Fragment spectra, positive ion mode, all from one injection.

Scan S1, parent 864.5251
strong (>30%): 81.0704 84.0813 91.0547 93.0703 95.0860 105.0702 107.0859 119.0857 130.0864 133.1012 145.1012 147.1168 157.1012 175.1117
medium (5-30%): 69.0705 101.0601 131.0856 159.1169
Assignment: Ion formula probably C50H74NO11+. Retention time: 618 s.
Assigned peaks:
175.1117 C12H15O+
159.1169 C12H15+
157.1012 C12H13+
147.1168 C11H15+
145.1012 C11H13+
133.1012 C10H13+
131.0856 C10H11+
130.0864 C6H12NO2+
119.0857 C9H11+
107.0859 C8H11+
105.0702 C8H9+
101.0601 C5H9O2+
95.0860 C7H11+
93.0703 C7H9+
91.0547 C7H7+
84.0813 C5H10N+
81.0704 C6H9+
69.0705 C5H9+
Possible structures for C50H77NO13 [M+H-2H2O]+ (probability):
COC1CC(CC(C)C2CC(=O)C(C)C=C(C)C(O)C(OC)C(=O)C(C)CC(C)C=CC=CC=C(C)C(O)CC3CCC(C)C(O)(O3)C(=O)C(=O)N3CCCCC3C(=O)O2)CCC1O: 17%
41-O-demethylrapamycin, COC1CC2CCC(C)C(O)(O2)C(=O)C(=O)N2CCCCC2C(=O)OC(C(C)CC2CCC(O)C(O)C2)CC(=O)C(C)C=C(C)C(O)C(OC)C(=O)C(C)CC(C)C=CC=CC=C1C: 3%
something else: 80%

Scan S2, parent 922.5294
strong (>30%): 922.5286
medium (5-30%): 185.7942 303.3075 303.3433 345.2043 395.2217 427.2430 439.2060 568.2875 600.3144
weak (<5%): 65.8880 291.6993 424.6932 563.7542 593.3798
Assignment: [M+Na]+ of C50H77NO13; a weak lead is COC1CC(CC(C)C2CC(=O)C(C)C=C(C)C(O)C(OC)C(=O)C(C)CC(C)C=CC=CC=C(C)C(O)CC3CCC(C)C(O)(O3)C(=O)C(=O)N3CCCCC3C(=O)O2)CCC1O or something close to it. Retention time: 613 s.
Assigned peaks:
922.5286 C50H77NNaO13+ precursor
600.3144 C31H47NNaO9+
568.2875 C30H43NNaO8+
439.2060 C33H27O+
427.2430 C33H31+
395.2217 C25H31O4+
345.2043 C19H30NaO4+
Possible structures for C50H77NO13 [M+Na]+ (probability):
COC1CC(CC(C)C2CC(=O)C(C)C=C(C)C(O)C(OC)C(=O)C(C)CC(C)C=CC=CC=C(C)C(O)CC3CCC(C)C(O)(O3)C(=O)C(=O)N3CCCCC3C(=O)O2)CCC1O: 13%
COC1CC2CCC(C)C(O)(O2)C(=O)C(=O)N2CCCC2C(=O)OC(C(C)CC2CCC(O)C(OC)C2)CC(=O)C(C)C=C(C)C(O)C(OC)C(=O)C(C)CC(C)C=CC=CC=C1C: 8%
COC1CC2CCC(C)C(O)(O2)C(=O)C(=O)N2CCCC2C(=O)OC(C(C)CC2CCC(O)C(OC)C2)CC(=O)C(C)=CC(C)C(O)C(OC)C(=O)C(C)CC(C)C=CC=CC=C1C: 7%
COC1CC(CC(C)C2CC(=O)C(C)=CC(C)C(O)C(OC)C(=O)C(C)CC(C)C=CC=CC=C(C)C(O)CC3CCC(C)C(O)(O3)C(=O)C(=O)N3CCCCC3C(=O)O2)CCC1O: 4%
COC1CC2CCC(C)C(O)(O2)C(=O)C(=O)N2CCCCC2C(=O)OC(C(C)CC2CCC(O)C(OC)C2)CC(=O)C(C)C=C(C)C(O)C(OC)C(=O)CCC(C)C=CC=CC=C1C: 4%
something else: 64%

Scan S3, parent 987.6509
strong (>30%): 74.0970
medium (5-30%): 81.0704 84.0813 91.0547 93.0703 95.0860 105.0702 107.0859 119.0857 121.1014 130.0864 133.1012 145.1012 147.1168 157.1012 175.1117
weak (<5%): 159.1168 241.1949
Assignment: [M+NH4]+ of C55H87NO13; a weak lead is CCOC1CCC(CC(C)C2CC(=O)C(C)C=C(C)C(OCC)C(OC)C(=O)C(C)CC(C)C=CC=CC=C(C)C(OC)CC3CCC(C)C(O)(O3)C(=O)C(=O)N3CCCCC3C(=O)O2)CC1OC or something close to it. Retention time: 619 s.
Assigned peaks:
241.1949 C18H25+
175.1117 C12H15O+
159.1168 C12H15+
157.1012 C12H13+
147.1168 C11H15+
145.1012 C11H13+
133.1012 C10H13+
130.0864 C6H12NO2+
121.1014 C9H13+
119.0857 C9H11+
107.0859 C8H11+
105.0702 C8H9+
95.0860 C7H11+
93.0703 C7H9+
91.0547 C7H7+
84.0813 C5H10N+
81.0704 C6H9+
74.0970 C4H12N+
Possible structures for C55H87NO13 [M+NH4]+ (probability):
CCCCOC1CCC(CC(C)C2CC(=O)C(C)C=C(C)C(O)C(OC)C(=O)C(C)CC(C)C=CC=CC=C(C)C(OC)CC3CCC(C)C(O)(O3)C(=O)C(=O)N3CCCCC3C(=O)O2)CC1OC: 6%
CCOC1CCC(CC(C)C2CC(=O)C(C)C=C(C)C(OCC)C(OC)C(=O)C(C)CC(C)C=CC=CC=C(C)C(OC)CC3CCC(C)C(O)(O3)C(=O)C(=O)N3CCCCC3C(=O)O2)CC1OC: 6%
C=C1C(C)CC(C)C=CC=CC=C(C)C(OC)CC2CCC(C)C(O)(O2)C(=O)C(=O)N2CCCCC2C(=O)OC(C(C)CC2CCC(OCCOC)C(OC)C2)CC(=O)C(C)C=C(C)C(O)C1OC: 5%
CCCOC1CCC(CC(C)C2CC(=O)C(C)C=C(C)C(OC)C(OC)C(=O)C(C)CC(C)C=CC=CC=C(C)C(OC)CC3CCC(C)C(O)(O3)C(=O)C(=O)N3CCCCC3C(=O)O2)CC1OC: 4%
something else: 79%

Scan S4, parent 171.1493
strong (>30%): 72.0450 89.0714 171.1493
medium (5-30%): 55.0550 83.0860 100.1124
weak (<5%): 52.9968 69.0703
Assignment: C9H19N2O+; most likely C9H18N2O as [M+H]+. No structure assigned. Retention time: 628 s.
Assigned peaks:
171.1493 C9H19N2O+ precursor
100.1124 C6H14N+ (C3H5NO lost)
89.0714 C3H9N2O+ (C6H10 lost)
83.0860 C6H11+ (C3H8N2O lost)
72.0450 C3H6NO+ (C6H13N lost)
55.0550 C4H7+
Possible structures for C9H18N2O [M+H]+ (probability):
3-Cyclohexyl-1,1-dimethylurea, CN(C)C(=O)NC1CCCCC1: 14%
something else: 86%

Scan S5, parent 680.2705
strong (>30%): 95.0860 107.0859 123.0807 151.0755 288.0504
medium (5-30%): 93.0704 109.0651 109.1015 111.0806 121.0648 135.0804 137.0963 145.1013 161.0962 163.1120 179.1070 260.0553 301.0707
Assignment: C36H42NO12+; most likely C36H41NO12 as [M+H]+. No structure assigned. Retention time: 628 s.
Assigned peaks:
301.0707 C16H13O6+
288.0504 C14H10NO6+
260.0553 C13H10NO5+
179.1070 C11H15O2+
163.1120 C11H15O+
161.0962 C11H13O+
151.0755 C9H11O2+
145.1013 C11H13+
137.0963 C9H13O+
135.0804 C9H11O+
123.0807 C8H11O+
121.0648 C8H9O+
111.0806 C7H11O+
109.1015 C8H13+
109.0651 C7H9O+
107.0859 C8H11+
95.0860 C7H11+
93.0704 C7H9+

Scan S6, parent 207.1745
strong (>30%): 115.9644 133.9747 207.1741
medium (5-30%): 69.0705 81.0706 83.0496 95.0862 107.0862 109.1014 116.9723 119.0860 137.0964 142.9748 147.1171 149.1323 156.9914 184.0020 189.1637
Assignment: C14H23O+; most likely C14H22O as [M+H]+. No structure assigned. Much of the strong signal is not assigned to this ion. Retention time: 608 s.

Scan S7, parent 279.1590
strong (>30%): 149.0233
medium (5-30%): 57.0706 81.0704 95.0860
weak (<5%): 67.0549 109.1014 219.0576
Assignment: [M+H]+ of C16H22O4; a weak lead is Dibutyl phthalate, CCCCOC(=O)c1ccccc1C(=O)OCCCC or something close to it. Class: Benzene and substituted derivatives. Retention time: 615 s.
Assigned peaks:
149.0233 C8H5O3+
95.0860 C7H11+
81.0704 C6H9+
57.0706 C4H9+
Possible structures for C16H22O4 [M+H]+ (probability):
Dibutyl phthalate, CCCCOC(=O)c1ccccc1C(=O)OCCCC: 66%
Diisobutyl phthalate, CC(C)COC(=O)c1ccccc1C(=O)OCC(C)C: 8%
something else: 26%

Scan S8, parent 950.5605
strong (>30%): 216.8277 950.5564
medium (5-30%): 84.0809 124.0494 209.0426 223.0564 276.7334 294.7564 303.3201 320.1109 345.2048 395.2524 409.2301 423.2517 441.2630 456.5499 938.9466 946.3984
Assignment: Ion formula probably C52H81NNaO13+. Retention time: 628 s.
Assigned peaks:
950.5564 C52H81NNaO13+ precursor
441.2630 C27H37O5+
423.2517 C25H36NaO4+
345.2048 C19H30NaO4+
320.1109 C14H19NNaO6+
209.0426 C8H10NaO5+
84.0809 C5H10N+
Possible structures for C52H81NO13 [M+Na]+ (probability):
COC1CC2CCC(C)C(O)(O2)C(=O)C(=O)N2CCCCC2(C)C(=O)OC(C(C)CC2CCC(O)C(OC)C2)CC(=O)C(C)C=C(C)C(O)C(OC)C(=O)C(C)CC(C)C=CC=CC=C1C: 10%
C49-methyl rapamycin, CCOC1CC2CCC(C)C(O)(O2)C(=O)C(=O)N2CCCCC2C(=O)OC(C(C)CC2CCC(O)C(OC)C2)CC(=O)C(C)C=C(C)C(O)C(OC)C(=O)C(C)CC(C)C=CC=CC=C1C: 8%
COC1CC2CCC(C)C(O)(O2)C(=O)C(=O)N2CCCCC2C(=O)OC(C(C)CC2CCC(O)C(OC)C2)CC(=O)C(C)C=C(C)C(O)C(OC)C(=O)C(C)C(C)C(C)C=CC=CC=C1C: 5%
COC1CC2CCC(C)C(O)(O2)C(=O)C(=O)N2CCCCC2(C)C(=O)OC(C(C)CC2CCC(O)C(OC)C2)CC(=O)C(C)=CC(C)C(O)C(OC)C(=O)C(C)CC(C)C=CC=CC=C1C: 3%
COC1CC2CCC(C)C(O)(O2)C(=O)C(=O)N2CCCCC2C(=O)OC(C(C)CC2CCC(O)C(OC)C2)CC(=O)C(C)C=C(C)C(O)C(OC)C(=O)C(C)CCC(C)C=CC=CC=C1C: 3%
something else: 71%

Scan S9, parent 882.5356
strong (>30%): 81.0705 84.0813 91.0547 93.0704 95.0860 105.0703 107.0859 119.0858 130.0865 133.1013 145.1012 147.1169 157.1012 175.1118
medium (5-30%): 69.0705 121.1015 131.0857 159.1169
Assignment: Ion formula probably C50H76NO12+. Retention time: 619 s.
Assigned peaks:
175.1118 C12H15O+
159.1169 C12H15+
157.1012 C12H13+
147.1169 C11H15+
145.1012 C11H13+
133.1013 C10H13+
131.0857 C10H11+
130.0865 C6H12NO2+
121.1015 C9H13+
119.0858 C9H11+
107.0859 C8H11+
105.0703 C8H9+
95.0860 C7H11+
93.0704 C7H9+
91.0547 C7H7+
84.0813 C5H10N+
81.0705 C6H9+
69.0705 C5H9+
Possible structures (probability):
COC1CC(CC(C)C2CC(=O)C(C)=CC(C)C(O)C(OC)C(=O)C(C)CC(C)C=CC=CC=C(C)C(O)CC3CCC(C)C(O)(O3)C(=O)C(=O)N3CCCCC3C(=O)O2)CCC1O as [M+H-H2O]+: 18%
COC1CC(CC(C)C2CC(=O)C(C)C=C(C)C(O)C(OC)C(=O)C(C)CC(C)C=CC=CC=C(C)C=CC3CCC(C)C(O)(O3)C(=O)C(=O)N3CCCCC3C(=O)O2)CCC1O as [M+H]+: 5%
41-O-demethylrapamycin, COC1CC2CCC(C)C(O)(O2)C(=O)C(=O)N2CCCCC2C(=O)OC(C(C)CC2CCC(O)C(O)C2)CC(=O)C(C)C=C(C)C(O)C(OC)C(=O)C(C)CC(C)C=CC=CC=C1C as [M+H-H2O]+: 3%
something else: 74%

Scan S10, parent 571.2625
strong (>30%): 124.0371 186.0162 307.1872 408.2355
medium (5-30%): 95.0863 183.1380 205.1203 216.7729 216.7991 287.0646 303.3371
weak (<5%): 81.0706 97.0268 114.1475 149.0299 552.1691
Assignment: [M+Na]+ of C28H40N2O9; best candidate, uncertain: Antimycin A, CCCCCCC1C(=O)OC(C)C(NC(=O)c2cccc(NC=O)c2O)C(=O)OC(C)C1OC(=O)CC(C)C. Retention time: 601 s.
Assigned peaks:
408.2355 C20H35NNaO6+
307.1872 C13H27N2O6+
287.0646 C12H12N2NaO5+
205.1203 C11H18NaO2+
186.0162 C8H5NNaO3+
183.1380 C11H19O2+
124.0371 C4H7NNaO2+
95.0863 C7H11+
Possible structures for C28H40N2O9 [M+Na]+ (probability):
Antimycin A, CCCCCCC1C(=O)OC(C)C(NC(=O)c2cccc(NC=O)c2O)C(=O)OC(C)C1OC(=O)CC(C)C: 64%
Antimycin A1a, CCCCCCC1C(=O)OC(C)C(NC(=O)c2cccc(NC=O)c2O)C(=O)OC(C)C1OC(=O)C(C)CC: 14%
CCCCCCC1C(=O)OC(C)C(NC(=O)c2cccc(NC=O)c2O)C(=O)OC(C)C1C(C)(CC)C(=O)O: 3%
something else: 19%

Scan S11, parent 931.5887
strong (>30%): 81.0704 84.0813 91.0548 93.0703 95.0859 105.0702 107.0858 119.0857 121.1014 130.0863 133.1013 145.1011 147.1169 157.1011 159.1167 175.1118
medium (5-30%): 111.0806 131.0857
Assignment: Likely Rapamycin, COC1CC2CCC(C)C(O)(O2)C(=O)C(=O)N2CCCCC2C(=O)OC(C(C)CC2CCC(O)C(OC)C2)CC(=O)C(C)C=C(C)C(O)C(OC)C(=O)C(C)CC(C)C=CC=CC=C1C (C51H79NO13, [M+NH4]+). Class: Peptidomimetics. Retention time: 619 s.
Assigned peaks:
175.1118 C12H15O+
159.1167 C12H15+
157.1011 C12H13+
147.1169 C11H15+
145.1011 C11H13+
133.1013 C10H13+
131.0857 C10H11+
130.0863 C6H12NO2+
121.1014 C9H13+
119.0857 C9H11+
111.0806 C7H11O+
107.0858 C8H11+
105.0702 C8H9+
95.0859 C7H11+
93.0703 C7H9+
91.0548 C7H7+
84.0813 C5H10N+ tetrahydropyridinium (piperidine type)
81.0704 C6H9+
Possible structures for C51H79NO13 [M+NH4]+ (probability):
Rapamycin, COC1CC2CCC(C)C(O)(O2)C(=O)C(=O)N2CCCCC2C(=O)OC(C(C)CC2CCC(O)C(OC)C2)CC(=O)C(C)C=C(C)C(O)C(OC)C(=O)C(C)CC(C)C=CC=CC=C1C: 78%
Seco Rapamycin, COC(CC1CCC(C)C(O)(C(=O)C(=O)N2CCCCC2C(=O)O)O1)C(C)=CC=CC=CC(C)CC(C)C(=O)C(OC)C(O)C(C)=CC(C)C(=O)C=CC(C)CC1CCC(O)C(OC)C1: 4%
something else: 18%

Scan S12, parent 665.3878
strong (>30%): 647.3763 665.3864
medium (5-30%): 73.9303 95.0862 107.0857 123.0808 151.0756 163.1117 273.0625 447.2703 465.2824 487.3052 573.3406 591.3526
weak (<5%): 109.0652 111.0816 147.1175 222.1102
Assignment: C34H58NaO11+; most likely C34H58O11 as [M+Na]+. No structure assigned. Retention time: 608 s.
Assigned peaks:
665.3864 C34H58NaO11+ precursor
647.3763 C34H56NaO10+ (H2O lost)
573.3406 C31H50NaO8+ (C3H8O3 lost)
465.2824 C24H42NaO7+
163.1117 C11H15O+
151.0756 C9H11O2+
147.1175 C11H15+
123.0808 C8H11O+
109.0652 C7H9O+
107.0857 C8H11+
95.0862 C7H11+
Possible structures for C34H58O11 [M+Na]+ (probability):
3-O-Demethylmonensin B, CC1CC(C)C(O)(CO)OC1C1CC(C)C(C2(C)CCC(C3(C)CCC4(CC(O)C(C)C(C(C)C(O)C(C)C(=O)O)O4)O3)O2)O1: 8%
2-Demethylmonensin B, COC(CC(=O)O)C(C)C1OC2(CCC(C)(C3CCC(C)(C4OC(C5OC(O)(CO)C(C)CC5C)CC4C)O3)O2)CC(O)C1C: 3%
something else: 89%

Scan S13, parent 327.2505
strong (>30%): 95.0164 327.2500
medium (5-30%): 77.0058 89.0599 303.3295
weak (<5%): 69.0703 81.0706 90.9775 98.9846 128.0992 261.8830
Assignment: Low-mass fragments fit 89.0599 C4H9O2+, 69.0703 C5H9+. Often a marker: 89.0599 (polyethylene glycol unit); isomers are possible. Retention time: 615 s.

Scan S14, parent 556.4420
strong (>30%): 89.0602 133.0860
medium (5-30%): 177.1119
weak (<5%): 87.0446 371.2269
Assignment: [M+NH4]+ of C28H58O9; probably Octaethylene glycol monododecyl ether, CCCCCCCCCCCCOCCOCCOCCOCCOCCOCCOCCOCCO or a near isomer. Retention time: 623 s.
Assigned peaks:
177.1119 C8H17O4+
133.0860 C6H13O3+
89.0602 C4H9O2+
Possible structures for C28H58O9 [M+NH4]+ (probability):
Octaethylene glycol monododecyl ether, CCCCCCCCCCCCOCCOCCOCCOCCOCCOCCOCCOCCO: 74%
something else: 26%

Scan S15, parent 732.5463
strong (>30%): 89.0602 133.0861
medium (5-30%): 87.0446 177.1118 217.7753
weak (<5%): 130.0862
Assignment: [M+NH4]+ of C36H74O13; a weak lead is CCCCCCCCCCCCOCCOCCOCCOCCOCCOCCOCCOCCOCCOCCOCCOCCO or something close to it. Retention time: 618 s.
Assigned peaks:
177.1118 C8H17O4+
133.0861 C6H13O3+
89.0602 C4H9O2+
87.0446 C4H7O2+
Possible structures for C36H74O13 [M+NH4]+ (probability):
CCCCCCCCCCCCOCCOCCOCCOCCOCCOCCOCCOCCOCCOCCOCCOCCO: 59%
CCCCCCCCCCCCC(O)COCCOCCOCCOCCOCCOCCOCCOCCOCCOCCOCCO: 3%
something else: 38%

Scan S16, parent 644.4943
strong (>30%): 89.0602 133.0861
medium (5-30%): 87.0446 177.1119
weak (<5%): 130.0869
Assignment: C32H70NO11+; most likely C32H66O11 as [M+NH4]+. No structure assigned. Retention time: 620 s.
Assigned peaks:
177.1119 C8H17O4+
133.0861 C6H13O3+
89.0602 C4H9O2+
87.0446 C4H7O2+
Possible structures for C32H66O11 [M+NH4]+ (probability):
CCCCCCCCCCCCOCCOCCOCCOCCOCCOCCOCCOCCOCCOCCO: 37%
CC(C)CC(C)CC(CC(C)C)OCCOCCOCCOCCOCCOCCOCCOCCOCCOCCO: 6%
CCCCCCCCCCC(C)OCCOCCOCCOCCOCCOCCOCCOCCOCCOCCO (in silico): 4%
something else: 53%

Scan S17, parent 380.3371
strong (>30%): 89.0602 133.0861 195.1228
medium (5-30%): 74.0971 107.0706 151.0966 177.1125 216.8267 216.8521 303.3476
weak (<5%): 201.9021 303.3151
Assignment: [M+NH4]+ of C20H42O5; a weak lead is 3,6,9,12-Tetraoxatetracosan-1-ol, CCCCCCCCCCCCOCCOCCOCCOCCO or something close to it. Retention time: 627 s.
Assigned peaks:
195.1228 C8H19O5+
151.0966 C6H15O4+
107.0706 C4H11O3+
Possible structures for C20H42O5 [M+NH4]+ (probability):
3,6,9,12-Tetraoxatetracosan-1-ol, CCCCCCCCCCCCOCCOCCOCCOCCO: 68%
2-[2-[2-(2-dodecan-2-yloxyethoxy)ethoxy]ethoxy]ethanol, CCCCCCCCCCC(C)OCCOCCOCCOCCO: 9%
2-[2-[2-(2-dodecan-3-yloxyethoxy)ethoxy]ethoxy]ethanol, CCCCCCCCCC(CC)OCCOCCOCCOCCO: 6%
something else: 17%

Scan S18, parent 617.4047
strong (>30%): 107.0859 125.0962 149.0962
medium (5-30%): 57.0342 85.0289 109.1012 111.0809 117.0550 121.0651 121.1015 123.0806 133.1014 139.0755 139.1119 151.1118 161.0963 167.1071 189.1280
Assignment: Ion formula probably C36H57O8+. Retention time: 601 s.
Assigned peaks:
189.1280 C13H17O+
167.1071 C10H15O2+
161.0963 C11H13O+
151.1118 C10H15O+
149.0962 C10H13O+
139.1119 C9H15O+
139.0755 C8H11O2+
133.1014 C10H13+
125.0962 C8H13O+
123.0806 C8H11O+
121.1015 C9H13+
121.0651 C8H9O+
117.0550 C5H9O3+
111.0809 C7H11O+
109.1012 C8H13+
107.0859 C8H11+
85.0289 C4H5O2+
57.0342 C3H5O+

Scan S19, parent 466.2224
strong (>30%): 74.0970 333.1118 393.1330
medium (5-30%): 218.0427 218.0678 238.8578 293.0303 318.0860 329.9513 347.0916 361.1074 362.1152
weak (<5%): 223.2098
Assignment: C27H32NO6+; most likely C27H31NO6 as [M+H]+. No structure assigned. Retention time: 606 s.
Assigned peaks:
393.1330 C23H21O6+ (C4H11N lost)
362.1152 C22H18O5+•
333.1118 C21H17O4+
74.0970 C4H12N+

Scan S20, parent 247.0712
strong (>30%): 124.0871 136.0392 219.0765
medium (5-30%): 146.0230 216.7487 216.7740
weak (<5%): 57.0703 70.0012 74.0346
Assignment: Composition C12H11N2O4+; not identified further. Another ion of the same compound would help confirm this. Much of the strong signal is not assigned to this ion. Retention time: 602 s.

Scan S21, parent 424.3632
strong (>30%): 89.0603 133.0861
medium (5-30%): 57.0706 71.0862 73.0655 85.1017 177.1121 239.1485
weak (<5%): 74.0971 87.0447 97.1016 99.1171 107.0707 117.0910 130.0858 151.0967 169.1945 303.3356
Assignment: [M+NH4]+ of C22H46O6; a weak lead is Laureth-5, CCCCCCCCCCCCOCCOCCOCCOCCOCCO or something close to it. Retention time: 631 s.
Assigned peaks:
239.1485 C10H23O6+
85.1017 C6H13+
73.0655 C4H9O+
71.0862 C5H11+
57.0706 C4H9+
Possible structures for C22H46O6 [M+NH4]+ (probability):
Laureth-5, CCCCCCCCCCCCOCCOCCOCCOCCOCCO: 69%
CCCCCC(C)CCCCCOCCOCCOCCOCCOCCO: 7%
CCCCCCCCC(C)CCOCCOCCOCCOCCOCCO: 6%
CCCCCCC(C)CCCCOCCOCCOCCOCCOCCO: 3%
something else: 15%

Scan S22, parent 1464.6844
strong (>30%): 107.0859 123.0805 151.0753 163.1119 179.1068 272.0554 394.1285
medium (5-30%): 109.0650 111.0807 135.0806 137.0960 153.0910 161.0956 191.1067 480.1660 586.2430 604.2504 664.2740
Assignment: Low-mass fragments fit 163.1119 C11H15O+, 137.0960 C9H13O+, 135.0806 C9H11O+, 123.0805 C8H11O+, 111.0807 C7H11O+, 109.0650 C7H9O+, 107.0859 C8H11+. Retention time: 600 s.

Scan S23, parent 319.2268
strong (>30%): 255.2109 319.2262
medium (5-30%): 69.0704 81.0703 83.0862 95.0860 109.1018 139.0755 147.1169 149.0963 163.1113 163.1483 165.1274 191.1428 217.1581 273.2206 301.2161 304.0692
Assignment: C20H31O3+; most likely C20H30O3 as [M+H]+. No structure assigned. Class: Prenol lipids. Retention time: 604 s.
Assigned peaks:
319.2262 C20H31O3+ precursor
301.2161 C20H29O2+ (H2O lost)
273.2206 C19H29O+ (CH2O2 lost)
255.2109 C19H27+ (CH2O2 + H2O lost)
217.1581 C15H21O+
191.1428 C13H19O+
165.1274 C11H17O+
163.1483 C12H19+
163.1113 C11H15O+
149.0963 C10H13O+
147.1169 C11H15+
139.0755 C8H11O2+
109.1018 C8H13+
95.0860 C7H11+
83.0862 C6H11+
81.0703 C6H9+
69.0704 C5H9+
Possible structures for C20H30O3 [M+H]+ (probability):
Isosteviol, CC12CCC3C(CCC4C(C)(C(=O)O)CCCC34C)(CC1=O)C2: 35%
Steviol, C=C1CC23CCC4C(C)(C(=O)O)CCCC4(C)C2CCC1(O)C3: 18%
C=CC1(C)CCC2C(=C(O)CC3C(C)(C(=O)O)CCCC23C)C1: 9%
7alpha-Hydroxykaur-16-en-19-oic acid, C=C1CC23CC1CCC2C1(C)CCCC(C)(C(=O)O)C1CC3O: 4%
CC(C)C1=CC2=C(O)CC3C(C)(C(=O)O)CCCC3(C)C2CC1: 4%
something else: 30%

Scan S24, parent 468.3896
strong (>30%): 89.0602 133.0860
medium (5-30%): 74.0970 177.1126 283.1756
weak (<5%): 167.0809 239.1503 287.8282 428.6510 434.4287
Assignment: C24H54NO7+; most likely C24H50O7 as [M+NH4]+. No structure assigned. Retention time: 627 s.
Assigned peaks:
283.1756 C12H27O7+
Possible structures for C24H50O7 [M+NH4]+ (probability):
Hexaethylene glycol monododecyl ether, CCCCCCCCCCCCOCCOCCOCCOCCOCCOCCO: 15%
CCCCCCCCCCC(C)OCCOCCOCCOCCOCCOCCO (in silico): 5%
CCCCCCCC(CCCC)OCCOCCOCCOCCOCCOCCO: 4%
something else: 76%

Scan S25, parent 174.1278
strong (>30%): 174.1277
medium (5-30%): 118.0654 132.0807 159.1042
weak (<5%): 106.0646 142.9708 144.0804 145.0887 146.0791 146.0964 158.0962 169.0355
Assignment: [M+H]+ of C12H15N; probably 2,2,4-Trimethyl-1,2-dihydroquinoline, CC1=CC(C)(C)Nc2ccccc21 or a near isomer. Retention time: 615 s.
Assigned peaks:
174.1277 C12H16N+ precursor
159.1042 C11H13N+•
158.0962 C11H12N+ (CH4 lost)
146.0964 C10H12N+ (C2H4 lost)
145.0887 C10H11N+•
144.0804 C10H10N+ (C2H6 lost)
132.0807 C9H10N+ (C3H6 lost)
118.0654 C8H8N+ (C4H8 lost)
106.0646 C7H8N+ (C5H8 lost)
Possible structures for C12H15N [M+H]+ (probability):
2,2,4-Trimethyl-1,2-dihydroquinoline, CC1=CC(C)(C)Nc2ccccc21: 43%
something else: 57%

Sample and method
Mass spectrometer: Q Exactive HF
Preparation in this study: Natural product standards at 5 ug/mL; DDA LC-MS/MS on Q Exactive HF with stepped normalized collision energy 20-30-40.
Study design: Test data set of natural product standards analysed by DDA LC-MS/MS for a mass spectrometry seminar. Runs are replicate injections at one concentration with stepped collision energy.
Run type: standard
Material: natural product standards
Dose: 5 ug/mL
Method: DDA, stepped NCE 20-30-40, Q Exactive HF
Dataset: CMFI Mass Spec Seminar Test Data
Keywords: Natural Products
Repository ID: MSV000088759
